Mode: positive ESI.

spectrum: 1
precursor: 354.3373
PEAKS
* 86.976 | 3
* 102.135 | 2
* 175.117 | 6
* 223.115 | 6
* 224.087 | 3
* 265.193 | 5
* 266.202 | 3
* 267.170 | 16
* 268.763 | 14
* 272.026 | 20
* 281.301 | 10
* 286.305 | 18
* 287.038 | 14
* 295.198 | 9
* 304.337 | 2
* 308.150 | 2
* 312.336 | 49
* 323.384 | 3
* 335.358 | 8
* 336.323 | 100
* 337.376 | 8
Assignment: Best ion formula, uncertain: C22H44NO2+. This scan alone may not settle the call. Observed at 32.9 min.

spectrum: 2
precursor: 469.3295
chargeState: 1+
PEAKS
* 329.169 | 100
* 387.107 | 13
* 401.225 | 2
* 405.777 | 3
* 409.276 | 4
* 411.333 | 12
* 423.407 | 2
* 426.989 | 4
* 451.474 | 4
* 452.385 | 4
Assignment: Best ion formula, uncertain: C28H46NaO4+. This scan alone may not settle the call. Observed at 32.9 min.

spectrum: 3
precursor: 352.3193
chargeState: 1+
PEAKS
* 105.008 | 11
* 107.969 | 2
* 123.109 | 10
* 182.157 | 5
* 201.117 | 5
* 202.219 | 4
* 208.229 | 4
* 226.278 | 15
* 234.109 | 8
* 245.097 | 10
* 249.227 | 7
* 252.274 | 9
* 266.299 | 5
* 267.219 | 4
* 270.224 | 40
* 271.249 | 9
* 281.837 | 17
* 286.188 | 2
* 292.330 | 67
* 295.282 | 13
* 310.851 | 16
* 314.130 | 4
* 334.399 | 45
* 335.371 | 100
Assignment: Best ion formula, uncertain: C20H43NNaO2+. This ion alone may not settle the call. Much of the strong signal is not assigned to this ion. Observed at 32.9 min.

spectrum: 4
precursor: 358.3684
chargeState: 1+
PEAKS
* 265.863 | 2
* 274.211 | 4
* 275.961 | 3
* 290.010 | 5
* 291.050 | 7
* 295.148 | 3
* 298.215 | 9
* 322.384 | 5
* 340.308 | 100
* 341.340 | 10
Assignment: Best ion formula, uncertain: C22H48NO2+. Much of the strong signal is not assigned to this ion. Observed at 32.9 min.

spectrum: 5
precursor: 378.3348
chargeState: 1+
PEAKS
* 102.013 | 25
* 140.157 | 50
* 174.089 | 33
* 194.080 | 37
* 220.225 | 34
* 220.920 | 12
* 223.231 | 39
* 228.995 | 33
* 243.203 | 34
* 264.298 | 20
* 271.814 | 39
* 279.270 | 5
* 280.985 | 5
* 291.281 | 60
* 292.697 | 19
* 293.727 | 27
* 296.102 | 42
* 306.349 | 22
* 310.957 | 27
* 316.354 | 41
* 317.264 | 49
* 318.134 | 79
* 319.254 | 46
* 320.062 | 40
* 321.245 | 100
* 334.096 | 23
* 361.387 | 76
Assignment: Best ion formula, uncertain: C22H45NNaO2+. This ion alone may not settle the call. Much of the strong signal is not assigned to this ion. Observed at 33.0 min.

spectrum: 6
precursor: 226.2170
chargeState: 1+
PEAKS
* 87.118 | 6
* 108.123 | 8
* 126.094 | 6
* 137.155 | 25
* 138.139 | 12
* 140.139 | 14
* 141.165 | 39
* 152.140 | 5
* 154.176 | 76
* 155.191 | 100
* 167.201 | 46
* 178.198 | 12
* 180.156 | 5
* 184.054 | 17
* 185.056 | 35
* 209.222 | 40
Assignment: Best ion formula, uncertain: C14H28NO+. This scan alone may not settle the call. Much of the strong signal is not assigned to this ion. Observed at 33.0 min.

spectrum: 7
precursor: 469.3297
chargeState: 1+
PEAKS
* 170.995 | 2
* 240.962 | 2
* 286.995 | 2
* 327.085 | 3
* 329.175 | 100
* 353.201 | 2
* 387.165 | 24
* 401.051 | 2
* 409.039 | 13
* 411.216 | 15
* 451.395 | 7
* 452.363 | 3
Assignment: Best ion formula, uncertain: C28H46NaO4+. This scan alone may not settle the call. Observed at 33.0 min.

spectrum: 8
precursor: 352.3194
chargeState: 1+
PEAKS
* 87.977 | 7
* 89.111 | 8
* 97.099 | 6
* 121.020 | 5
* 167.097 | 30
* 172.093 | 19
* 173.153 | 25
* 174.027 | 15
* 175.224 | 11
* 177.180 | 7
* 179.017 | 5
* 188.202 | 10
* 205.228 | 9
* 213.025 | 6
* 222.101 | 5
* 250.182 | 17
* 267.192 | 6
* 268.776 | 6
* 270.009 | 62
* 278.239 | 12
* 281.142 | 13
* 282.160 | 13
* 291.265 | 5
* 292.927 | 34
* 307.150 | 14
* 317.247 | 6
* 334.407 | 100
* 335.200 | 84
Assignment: Best ion formula, uncertain: C20H43NNaO2+. This ion alone may not settle the call. Much of the strong signal is not assigned to this ion. Observed at 33.0 min.

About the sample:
Organism: Homo sapiens
MS platform: LTQ Orbitrap Velos
Preparation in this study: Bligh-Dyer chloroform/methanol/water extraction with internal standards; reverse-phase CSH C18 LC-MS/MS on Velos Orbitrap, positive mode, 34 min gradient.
Strain: HEK293T
Treatment: viral protein NSP1 plasmid
Material: cells
Time: 48 h
Title: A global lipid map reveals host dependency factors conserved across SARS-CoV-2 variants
